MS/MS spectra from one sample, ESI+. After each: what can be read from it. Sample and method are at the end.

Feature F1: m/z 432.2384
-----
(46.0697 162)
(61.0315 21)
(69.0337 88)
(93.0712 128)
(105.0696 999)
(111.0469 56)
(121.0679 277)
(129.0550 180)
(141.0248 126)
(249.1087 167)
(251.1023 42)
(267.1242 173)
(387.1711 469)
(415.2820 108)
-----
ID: Composition C24H34NO6+; not identified further. This scan alone may not settle the call. Retention time: 312 s.

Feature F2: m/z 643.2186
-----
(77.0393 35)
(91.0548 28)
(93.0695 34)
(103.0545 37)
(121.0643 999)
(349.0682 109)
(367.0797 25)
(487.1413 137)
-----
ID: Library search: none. Tentative formulas, best first: C36H35O11+ 0.35. Retention time: 312 s.

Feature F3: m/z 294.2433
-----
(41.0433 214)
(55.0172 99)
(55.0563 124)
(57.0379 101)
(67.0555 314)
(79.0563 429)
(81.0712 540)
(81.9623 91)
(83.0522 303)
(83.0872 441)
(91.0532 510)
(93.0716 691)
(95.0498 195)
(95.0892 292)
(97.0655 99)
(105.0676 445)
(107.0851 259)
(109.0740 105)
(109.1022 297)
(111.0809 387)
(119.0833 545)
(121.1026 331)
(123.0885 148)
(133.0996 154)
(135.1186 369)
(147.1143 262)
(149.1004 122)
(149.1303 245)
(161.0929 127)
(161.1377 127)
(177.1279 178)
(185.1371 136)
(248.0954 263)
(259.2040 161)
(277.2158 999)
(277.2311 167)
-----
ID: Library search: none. No confident formula. Mass differences fit NH3 to 277.2158. By mass alone: 109.1022 C8H13+, 107.0851 C8H11+, 97.0655 C6H9O+, 95.0498 C6H7O+, 55.0172 C3H3O+. Retention time: 313 s.

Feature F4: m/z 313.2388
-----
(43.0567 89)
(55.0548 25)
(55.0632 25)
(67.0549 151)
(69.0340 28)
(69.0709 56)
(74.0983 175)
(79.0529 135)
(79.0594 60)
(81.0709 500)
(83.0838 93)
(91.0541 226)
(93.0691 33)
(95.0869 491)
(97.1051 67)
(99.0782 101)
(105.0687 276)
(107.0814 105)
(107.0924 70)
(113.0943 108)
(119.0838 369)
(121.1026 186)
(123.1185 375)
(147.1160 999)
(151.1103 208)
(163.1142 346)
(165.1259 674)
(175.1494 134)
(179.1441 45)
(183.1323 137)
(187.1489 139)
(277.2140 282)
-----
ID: Ion formula probably C18H33O4+. This spectrum alone may not be enough to confirm it. Retention time: 314 s.

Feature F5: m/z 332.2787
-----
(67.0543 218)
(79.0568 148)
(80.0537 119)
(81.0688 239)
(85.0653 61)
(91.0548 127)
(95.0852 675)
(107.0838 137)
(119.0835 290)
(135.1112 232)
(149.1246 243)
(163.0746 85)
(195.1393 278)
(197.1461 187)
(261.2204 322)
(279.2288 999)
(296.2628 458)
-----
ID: Ion formula probably C18H38NO4+. This scan alone may not settle the call. Retention time: 316 s.

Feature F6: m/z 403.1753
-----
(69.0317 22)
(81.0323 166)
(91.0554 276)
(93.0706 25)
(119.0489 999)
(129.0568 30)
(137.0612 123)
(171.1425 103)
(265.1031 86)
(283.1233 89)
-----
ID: Ion C22H27O7+, likely [M+H]+ of C22H26O7; structure open. Likely class: Benzene and substituted derivatives. Retention time: 316 s.
Assigned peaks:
  119.0489 = C8H7O+
  91.0554 = C7H7+
  81.0323 = C5H5O+

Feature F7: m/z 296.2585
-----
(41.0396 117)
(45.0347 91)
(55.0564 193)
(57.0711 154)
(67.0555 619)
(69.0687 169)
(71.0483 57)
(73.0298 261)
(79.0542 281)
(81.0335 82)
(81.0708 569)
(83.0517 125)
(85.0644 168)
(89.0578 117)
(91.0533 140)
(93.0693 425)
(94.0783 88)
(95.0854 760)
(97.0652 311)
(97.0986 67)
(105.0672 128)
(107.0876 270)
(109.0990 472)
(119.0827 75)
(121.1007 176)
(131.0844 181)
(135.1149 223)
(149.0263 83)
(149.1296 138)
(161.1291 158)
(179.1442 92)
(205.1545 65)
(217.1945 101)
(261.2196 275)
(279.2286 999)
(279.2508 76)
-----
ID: Composition C18H34NO2+; not identified further. Retention time: 319 s.
Assigned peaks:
  261.2196 = C18H29O+ (H2O + NH3 lost)
  217.1945 = C16H25+ (C2H9NO2 lost)
  179.1442 = C12H19O+
  131.0844 = C10H11+
  121.1007 = C9H13+
  97.0652 = C6H9O+
  95.0854 = C7H11+
  93.0693 = C7H9+
  91.0533 = C7H7+
  85.0644 = C5H9O+
  81.0708 = C6H9+
  81.0335 = C5H5O+
  79.0542 = C6H7+
  71.0483 = C4H7O+
  69.0687 = C5H9+
  57.0711 = C4H9+
  45.0347 = C2H5O+
  41.0396 = C3H5+

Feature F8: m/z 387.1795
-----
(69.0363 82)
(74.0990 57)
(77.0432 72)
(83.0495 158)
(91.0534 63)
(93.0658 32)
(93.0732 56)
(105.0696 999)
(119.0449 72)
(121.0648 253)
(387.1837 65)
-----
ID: Ion C22H27O6+, likely [M+H]+ of C22H26O6; structure open. Retention time: 320 s.
Assigned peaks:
  387.1837 = C22H27O6+ (precursor)
  121.0648 = C8H9O+
  105.0696 = C8H9+
  91.0534 = C7H7+
  83.0495 = C5H7O+
Possible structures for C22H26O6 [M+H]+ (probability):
  Cc1ccc(C2OC3COC(c4ccc(C)cc4)OC3C(C(O)CO)O2)cc1 0.51
  Cc1ccc(C2OCC(C3OC(c4ccc(C)cc4)OC3C(O)CO)O2)cc1 0.05
  Cc1ccc(C2OCC(C(O)C(O)C3COC(c4ccc(C)cc4)O3)O2)cc1 0.04
  other 0.40

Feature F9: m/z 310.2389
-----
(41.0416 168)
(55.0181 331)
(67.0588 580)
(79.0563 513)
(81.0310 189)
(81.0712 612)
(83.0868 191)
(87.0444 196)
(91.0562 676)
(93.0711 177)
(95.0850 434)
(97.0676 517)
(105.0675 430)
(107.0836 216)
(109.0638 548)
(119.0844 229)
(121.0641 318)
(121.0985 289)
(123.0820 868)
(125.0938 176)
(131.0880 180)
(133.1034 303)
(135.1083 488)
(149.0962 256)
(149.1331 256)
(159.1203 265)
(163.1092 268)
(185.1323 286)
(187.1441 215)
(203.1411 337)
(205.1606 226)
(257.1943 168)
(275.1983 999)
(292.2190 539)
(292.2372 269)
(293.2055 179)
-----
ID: Ion formula probably C18H32NO3+. Much of the strong signal is not assigned to this ion. Retention time: 320 s.

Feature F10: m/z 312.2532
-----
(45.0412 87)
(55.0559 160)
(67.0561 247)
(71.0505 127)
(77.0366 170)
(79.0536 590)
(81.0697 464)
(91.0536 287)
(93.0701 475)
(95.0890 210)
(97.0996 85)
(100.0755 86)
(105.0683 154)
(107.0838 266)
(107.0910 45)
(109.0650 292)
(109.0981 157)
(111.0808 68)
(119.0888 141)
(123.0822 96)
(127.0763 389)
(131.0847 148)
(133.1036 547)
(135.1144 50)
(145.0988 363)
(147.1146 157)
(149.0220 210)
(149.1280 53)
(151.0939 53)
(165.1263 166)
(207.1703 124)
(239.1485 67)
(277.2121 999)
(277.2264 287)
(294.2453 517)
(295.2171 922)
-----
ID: Composition C18H34NO3+; not identified further. This ion alone may not settle the call. Retention time: 322 s.

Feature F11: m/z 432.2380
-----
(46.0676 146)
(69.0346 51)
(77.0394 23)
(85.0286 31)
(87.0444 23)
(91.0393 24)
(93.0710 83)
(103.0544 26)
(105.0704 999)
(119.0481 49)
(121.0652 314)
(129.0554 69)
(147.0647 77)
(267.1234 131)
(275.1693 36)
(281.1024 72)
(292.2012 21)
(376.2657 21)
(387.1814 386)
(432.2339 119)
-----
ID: Ion formula probably C24H34NO6+. Retention time: 325 s.
Assigned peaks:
  432.2339 = C24H34NO6+ (precursor)
  387.1814 = C22H27O6+ (C2H7N lost)
  281.1024 = C14H17O6+
  267.1234 = C14H19O5+
  147.0647 = C6H11O4+
  129.0554 = C6H9O3+
  121.0652 = C8H9O+
  119.0481 = C8H7O+
  105.0704 = C8H9+
  93.0710 = C7H9+
  69.0346 = C4H5O+

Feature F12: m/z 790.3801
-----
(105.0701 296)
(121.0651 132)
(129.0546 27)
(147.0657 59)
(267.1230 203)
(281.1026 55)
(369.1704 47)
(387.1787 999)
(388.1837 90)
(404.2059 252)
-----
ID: Ion formula probably C44H56NO12+. This ion alone may not settle the call. Retention time: 325 s.
Assigned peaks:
  404.2059 = C22H30NO6+
  387.1787 = C22H27O6+
  369.1704 = C22H25O5+
  281.1026 = C14H17O6+
  267.1230 = C14H19O5+
  147.0657 = C6H11O4+
  121.0651 = C8H9O+
  105.0701 = C8H9+

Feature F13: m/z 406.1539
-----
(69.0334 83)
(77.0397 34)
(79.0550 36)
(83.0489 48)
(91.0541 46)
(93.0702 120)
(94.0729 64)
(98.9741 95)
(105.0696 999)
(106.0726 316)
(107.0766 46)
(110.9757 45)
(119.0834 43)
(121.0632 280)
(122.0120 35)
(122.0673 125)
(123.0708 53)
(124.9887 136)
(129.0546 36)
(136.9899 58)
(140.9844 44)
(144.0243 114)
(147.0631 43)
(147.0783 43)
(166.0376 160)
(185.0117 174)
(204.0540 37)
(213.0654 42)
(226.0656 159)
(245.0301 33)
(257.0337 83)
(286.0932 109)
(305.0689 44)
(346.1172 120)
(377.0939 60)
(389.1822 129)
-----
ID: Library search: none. No confident formula. By mass alone: 105.0696 C8H9+, 93.0702 C7H9+. Retention time: 326 s.

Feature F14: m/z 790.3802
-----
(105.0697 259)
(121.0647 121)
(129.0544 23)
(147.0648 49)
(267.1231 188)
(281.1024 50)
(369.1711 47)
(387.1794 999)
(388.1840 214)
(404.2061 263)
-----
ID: Ion formula probably C44H56NO12+. This ion alone may not settle the call. Retention time: 328 s.
Assigned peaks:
  404.2061 = C22H30NO6+
  387.1794 = C22H27O6+
  369.1711 = C22H25O5+
  281.1024 = C14H17O6+
  267.1231 = C14H19O5+
  147.0648 = C6H11O4+
  121.0647 = C8H9O+
  105.0697 = C8H9+

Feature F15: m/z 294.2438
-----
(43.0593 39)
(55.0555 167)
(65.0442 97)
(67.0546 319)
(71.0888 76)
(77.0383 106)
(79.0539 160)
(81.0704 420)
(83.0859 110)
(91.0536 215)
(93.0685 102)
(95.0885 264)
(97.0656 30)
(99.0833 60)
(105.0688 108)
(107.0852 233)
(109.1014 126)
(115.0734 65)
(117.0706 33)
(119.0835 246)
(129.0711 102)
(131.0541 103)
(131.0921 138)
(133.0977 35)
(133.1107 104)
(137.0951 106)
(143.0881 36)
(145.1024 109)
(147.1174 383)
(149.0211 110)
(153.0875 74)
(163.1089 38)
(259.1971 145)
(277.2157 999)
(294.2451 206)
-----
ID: Ion formula probably C18H32NO2+. Retention time: 332 s.
Assigned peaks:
  294.2451 = C18H32NO2+ (precursor)
  277.2157 = C18H29O2+ (NH3 lost)
  147.1174 = C11H15+
  145.1024 = C11H13+
  137.0951 = C9H13O+
  109.1014 = C8H13+
  107.0852 = C8H11+
  105.0688 = C8H9+
  91.0536 = C7H7+
  83.0859 = C6H11+
  81.0704 = C6H9+
  79.0539 = C6H7+
  77.0383 = C6H5+
  67.0546 = C5H7+

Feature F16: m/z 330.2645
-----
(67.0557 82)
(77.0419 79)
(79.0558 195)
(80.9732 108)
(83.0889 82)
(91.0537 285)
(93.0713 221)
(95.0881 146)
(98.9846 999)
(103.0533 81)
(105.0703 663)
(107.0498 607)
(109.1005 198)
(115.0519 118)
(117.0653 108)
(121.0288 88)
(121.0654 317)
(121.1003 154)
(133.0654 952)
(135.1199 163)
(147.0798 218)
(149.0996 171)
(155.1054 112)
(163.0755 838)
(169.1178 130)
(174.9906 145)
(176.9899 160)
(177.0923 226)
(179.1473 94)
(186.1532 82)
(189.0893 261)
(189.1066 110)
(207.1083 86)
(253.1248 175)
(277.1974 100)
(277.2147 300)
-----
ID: Ion formula probably C18H36NO4+. Retention time: 332 s.
Assigned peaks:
  277.2147 = C18H29O2+ (2 H2O + NH3 lost)
  177.0923 = C11H13O2+
  163.0755 = C10H11O2+
  147.0798 = C10H11O+
  133.0654 = C9H9O+
  121.1003 = C9H13+
  121.0654 = C8H9O+
  121.0288 = C7H5O2+
  109.1005 = C8H13+
  107.0498 = C7H7O+
  105.0703 = C8H9+
  103.0533 = C8H7+
  91.0537 = C7H7+

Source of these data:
Source given for the study: unidentified soil organisms
Acquired on: TripleTOF 5600
Method: positive mode, TripleTOF 5600
Material: soil
Data set: Nitrogen deposition soil samples
Keywords: untargeted soil metabolomics
